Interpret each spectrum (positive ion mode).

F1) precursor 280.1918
224.129:100[C12H18NO3+ loss of C4H8] 280.192:61[C16H26NO3+ (precursor)] 195.092:24 150.092:14[C9H12NO+] 152.107:14[C9H14NO+] 109.099:11 225.135:11 119.082:11 194.083:9[C10H12NO3+ loss of C6H14] 194.132:7 136.118:7 162.102:7 231.220:7 149.022:7[C8H5O3+]
Which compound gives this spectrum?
Ion C16H26NO3+, likely [M+H]+ of C16H25NO3; structure open. tR 6.6 min.

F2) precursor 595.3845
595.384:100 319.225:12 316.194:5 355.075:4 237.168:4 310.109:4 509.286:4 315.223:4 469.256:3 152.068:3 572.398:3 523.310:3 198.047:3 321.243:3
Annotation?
Tentative composition C31H56NaO9+. Another ion of the same compound would help confirm this. tR 7.2 min.

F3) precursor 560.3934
560.388:100[C31H55NNaO6+ (precursor)] 448.270:28[C23H39NNaO6+] 558.374:26 322.240:19[C19H32NO3+] 515.421:18 241.055:18 558.498:16 254.099:14 234.114:14[C13H16NO3+] 236.130:14[C13H18NO3+] 177.099:13 416.181:13 169.045:13[C6H10NaO4+] 217.129:13
Which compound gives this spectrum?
Tentative composition C31H55NNaO6+. A better scan would help confirm this. tR 9.4 min.

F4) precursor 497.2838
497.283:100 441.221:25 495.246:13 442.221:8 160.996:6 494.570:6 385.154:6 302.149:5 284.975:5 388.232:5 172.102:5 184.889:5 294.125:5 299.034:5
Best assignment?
Tentative composition C28H43NaO4P+. Another ion of the same compound would help confirm this. tR 8.7 min.

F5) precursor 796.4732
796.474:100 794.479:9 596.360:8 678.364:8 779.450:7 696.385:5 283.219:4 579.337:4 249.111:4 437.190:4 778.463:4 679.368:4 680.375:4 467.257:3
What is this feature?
Neutral losses: NH3 to 779.450, H2O to 778.463. tR 6.0 min.

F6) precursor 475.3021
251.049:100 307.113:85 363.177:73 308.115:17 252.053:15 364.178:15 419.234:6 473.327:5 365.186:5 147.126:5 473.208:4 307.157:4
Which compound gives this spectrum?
Tentative composition C28H44O4P+. tR 8.7 min.

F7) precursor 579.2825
353.269:100 354.269:41 249.003:24 579.275:18[C25H48NaO11S+ (precursor)] 341.059:17 335.254:16[C19H36NaO3+] 115.036:14[C3H8NaO3+] 354.312:13 230.990:12 345.197:11 327.156:11 356.120:11 481.326:9 350.173:9
What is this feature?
Tentatively the lipid SQMG 16:0 (C25H48O11S, [M+Na]+). A better scan would help confirm this. tR 6.7 min.

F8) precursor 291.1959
249.185:100[C16H25O2+ loss of C2H2O] 233.155:33[C15H21O2+ loss of C3H6O] 250.192:26 291.196:13[C18H27O3+ (precursor)] 135.125:12 140.044:12 137.075:12 151.123:11 157.112:11 178.983:11 289.142:11 117.054:11[C5H9O3+] 181.015:11 81.070:11[C6H9+]
Which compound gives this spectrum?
Tentative composition C18H27O3+. tR 6.5 min.
Chance of each structure for C18H26O3 [M+H]+: Inocoterone acetate, CCC1=C2CCC3(C)C(OC(C)=O)CCC3C2CCC1=O (30%) | none of these (70%)

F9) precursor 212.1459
120.082:100[C8H10N+ loss of C7H8] 212.147:35 170.097:33[C12H12N+ loss of C3H6] 169.091:30 168.082:16[C12H10N+ loss of C3H8] 98.060:16 153.071:15[C12H9+ loss of C3H9N] 130.088:12 135.107:12 121.088:11 183.153:11 196.113:10[C14H14N+ loss of CH4] 185.071:9 154.075:9
Which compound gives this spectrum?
Ion C15H18N+, likely [M+H]+ of C15H17N; structure open. A better scan would help confirm this. tR 7.2 min.
Chance of each structure for C15H17N [M+H]+: N-phenyl-4-propan-2-ylaniline, CC(C)c1ccc(Nc2ccccc2)cc1 (18%) | N-phenyl-3-propan-2-ylaniline, CC(C)c1cccc(Nc2ccccc2)c1 (4%) | none of these (78%)

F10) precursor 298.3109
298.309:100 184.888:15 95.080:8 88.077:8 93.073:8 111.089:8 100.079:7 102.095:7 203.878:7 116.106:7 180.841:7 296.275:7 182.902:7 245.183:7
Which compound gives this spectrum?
Tentative composition C19H40NO+. tR 9.1 min.

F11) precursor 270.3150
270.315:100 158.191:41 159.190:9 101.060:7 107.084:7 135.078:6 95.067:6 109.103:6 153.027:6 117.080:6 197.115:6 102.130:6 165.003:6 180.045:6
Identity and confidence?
Tentative composition C18H40N+. tR 6.2 min.

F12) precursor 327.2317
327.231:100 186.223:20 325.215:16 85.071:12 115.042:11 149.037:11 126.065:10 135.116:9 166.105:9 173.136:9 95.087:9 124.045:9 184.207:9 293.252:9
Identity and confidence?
Composition C20H32NaO2+; not identified further. Another ion of the same compound would help confirm this. tR 7.4 min.

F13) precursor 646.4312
646.430:100[C35H61NNaO8+ (precursor)] 586.406:46[C33H57NNaO6+ loss of C2H4O2] 234.153:27 534.305:23[C27H45NNaO8+] 587.415:23 223.097:19[C12H15O4+] 474.279:18[C25H41NNaO6+] 280.154:17 241.106:15 235.153:14[C11H23O5+] 478.288:14 362.159:13[C17H25NNaO6+] 343.129:13 322.162:12
Best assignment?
Tentative composition C35H61NNaO8+. A better scan would help confirm this. tR 9.3 min.

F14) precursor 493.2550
195.004:100 493.258:99[C21H43NaO9P+ (precursor)] 299.260:92[C18H35O3+] 176.994:65 313.272:31[C19H37O3+] 401.204:23 172.096:18 300.261:18 156.037:17 173.096:16[C12H13O+] 258.118:15 269.039:15 124.071:15 475.287:14
Identity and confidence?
Tentatively the lipid LPG 15:0 (C21H43O9P, [M+Na]+). A better scan would help confirm this. tR 6.4 min.

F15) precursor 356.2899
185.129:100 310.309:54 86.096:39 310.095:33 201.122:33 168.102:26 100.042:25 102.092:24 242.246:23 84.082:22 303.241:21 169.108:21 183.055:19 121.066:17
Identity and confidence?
Low-mass fragments fit 86.096 C5H12N+, 84.082 C5H10N+. tR 6.0 min.

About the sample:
Source given for the study: environmental samples
Acquired on: maXis
Preparation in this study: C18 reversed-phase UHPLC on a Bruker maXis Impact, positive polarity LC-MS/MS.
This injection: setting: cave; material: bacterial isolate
Study: Cave Bacteria Metabolic Profiling
